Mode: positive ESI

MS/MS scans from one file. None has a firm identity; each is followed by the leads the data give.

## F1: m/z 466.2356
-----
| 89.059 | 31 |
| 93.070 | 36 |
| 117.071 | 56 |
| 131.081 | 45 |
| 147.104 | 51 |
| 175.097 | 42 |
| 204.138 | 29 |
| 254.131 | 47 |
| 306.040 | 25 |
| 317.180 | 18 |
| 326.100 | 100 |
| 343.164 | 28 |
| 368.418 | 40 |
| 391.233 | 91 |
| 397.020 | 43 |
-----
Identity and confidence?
Fragments with one fitting formula: 131.081 C5H11N2O2+, 93.070 C7H9+, 89.059 C4H9O2+. Possible markers: 89.059 (polyethylene glycol unit). No confident formula. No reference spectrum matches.

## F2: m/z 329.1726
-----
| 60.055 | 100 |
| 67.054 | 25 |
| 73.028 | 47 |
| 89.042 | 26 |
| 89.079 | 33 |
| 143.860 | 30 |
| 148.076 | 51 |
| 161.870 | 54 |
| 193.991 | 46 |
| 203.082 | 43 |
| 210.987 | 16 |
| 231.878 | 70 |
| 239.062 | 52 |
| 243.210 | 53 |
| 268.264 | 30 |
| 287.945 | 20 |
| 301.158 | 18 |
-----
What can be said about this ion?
Fragments with one fitting formula: 73.028 C3H5O2+, 67.054 C5H7+. No confident formula. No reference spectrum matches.

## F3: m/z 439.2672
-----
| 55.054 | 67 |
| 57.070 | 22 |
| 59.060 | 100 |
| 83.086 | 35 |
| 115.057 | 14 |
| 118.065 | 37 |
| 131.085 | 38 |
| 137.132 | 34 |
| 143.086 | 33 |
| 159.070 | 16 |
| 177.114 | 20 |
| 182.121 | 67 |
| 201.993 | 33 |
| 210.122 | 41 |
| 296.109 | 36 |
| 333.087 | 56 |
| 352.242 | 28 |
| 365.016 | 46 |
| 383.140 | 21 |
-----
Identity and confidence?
Fragments with one fitting formula: 143.086 C11H11+, 137.132 C10H17+, 131.085 C10H11+, 118.065 C8H8N+, 83.086 C6H11+, 59.060 C2H7N2+, 57.070 C4H9+, 55.054 C4H7+. No confident formula. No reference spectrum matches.

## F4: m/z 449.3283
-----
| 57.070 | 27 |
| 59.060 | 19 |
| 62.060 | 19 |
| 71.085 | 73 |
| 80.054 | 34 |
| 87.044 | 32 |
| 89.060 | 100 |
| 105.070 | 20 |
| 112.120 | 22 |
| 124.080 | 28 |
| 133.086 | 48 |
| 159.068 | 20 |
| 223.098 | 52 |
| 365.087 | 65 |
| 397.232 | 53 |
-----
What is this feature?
Fragments with one fitting formula: 105.070 C8H9+, 89.060 C4H9O2+, 87.044 C4H7O2+, 71.085 C5H11+, 62.060 C2H8NO+, 59.060 C2H7N2+, 57.070 C4H9+. Possible markers: 89.060 (polyethylene glycol unit). No confident formula. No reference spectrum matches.

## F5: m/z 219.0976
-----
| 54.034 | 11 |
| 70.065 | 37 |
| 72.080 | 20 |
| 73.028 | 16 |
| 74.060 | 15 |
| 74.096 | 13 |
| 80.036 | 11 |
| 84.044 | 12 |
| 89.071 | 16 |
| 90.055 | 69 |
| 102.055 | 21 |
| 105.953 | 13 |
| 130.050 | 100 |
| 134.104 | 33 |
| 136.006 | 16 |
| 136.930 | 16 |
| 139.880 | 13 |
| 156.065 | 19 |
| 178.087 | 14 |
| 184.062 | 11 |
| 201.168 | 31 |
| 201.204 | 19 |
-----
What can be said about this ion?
Neutral losses: C5H7NO3 to 90.055. Likely formula C8H14N2O5 ([M+H]+, ion C8H15N2O5+). Likely class: Carboxylic acids and derivatives.
Candidates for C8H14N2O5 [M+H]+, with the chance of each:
- CC(NC(=O)CCC(N)C(=O)O)C(=O)O: 0.22
- gamma-glutamyl-beta-alanine, NC(CCC(=O)NCCC(=O)O)C(=O)O: 0.06
- Alanine glutamate, CC(N)C(=O)NC(CCC(=O)O)C(=O)O: 0.05
- not listed: 0.67

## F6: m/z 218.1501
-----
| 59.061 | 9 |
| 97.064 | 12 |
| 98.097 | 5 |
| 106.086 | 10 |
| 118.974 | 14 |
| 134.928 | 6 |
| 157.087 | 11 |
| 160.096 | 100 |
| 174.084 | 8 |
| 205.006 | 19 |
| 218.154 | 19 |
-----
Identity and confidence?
Fragments with one fitting formula: 106.086 C4H12NO2+, 98.097 C6H12N+, 59.061 C2H7N2+. Ranked ion formulas (unconfirmed): C9H20N3O3+ (57% of fragment height). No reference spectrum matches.

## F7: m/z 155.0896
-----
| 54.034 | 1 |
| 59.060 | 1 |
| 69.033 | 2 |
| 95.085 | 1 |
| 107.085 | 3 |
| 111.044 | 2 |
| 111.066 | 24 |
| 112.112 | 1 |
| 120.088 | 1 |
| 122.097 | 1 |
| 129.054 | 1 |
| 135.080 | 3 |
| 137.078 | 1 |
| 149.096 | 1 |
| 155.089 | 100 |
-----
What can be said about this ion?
Neutral losses: CH4S to 107.085. Fragments with one fitting formula: 111.066 C4H7N4+, 107.085 C8H11+, 95.085 C7H11+, 59.060 C2H7N2+. No confident formula. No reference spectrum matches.

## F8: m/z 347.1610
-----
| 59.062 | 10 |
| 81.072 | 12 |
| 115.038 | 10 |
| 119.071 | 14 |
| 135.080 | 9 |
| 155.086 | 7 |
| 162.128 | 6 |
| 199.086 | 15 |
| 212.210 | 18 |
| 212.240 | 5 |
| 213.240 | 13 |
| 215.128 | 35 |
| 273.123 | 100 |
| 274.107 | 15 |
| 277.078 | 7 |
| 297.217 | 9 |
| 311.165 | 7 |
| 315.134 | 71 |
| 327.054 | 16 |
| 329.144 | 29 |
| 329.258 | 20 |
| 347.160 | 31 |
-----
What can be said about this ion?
Neutral losses: CH4O to 315.134. Best ion formula, uncertain: C18H23N2O5+.
